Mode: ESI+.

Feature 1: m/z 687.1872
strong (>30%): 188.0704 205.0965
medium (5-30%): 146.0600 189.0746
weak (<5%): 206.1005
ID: Ion formula probably C28H35N2O18+. Another ion of the same compound would help confirm this. RT = 0.9 min.
Peak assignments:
- m/z 146.0600 C9H8NO+
- m/z 188.0704 C11H10NO2+
- m/z 205.0965 C11H13N2O2+

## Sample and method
Source given for the study: food metagenome
Acquired on: maXis
Extract: ethanol
Method: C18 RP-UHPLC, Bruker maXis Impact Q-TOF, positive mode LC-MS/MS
Material: food and beverage
Dataset: Global Foodomics dataset 3500
Tags: food
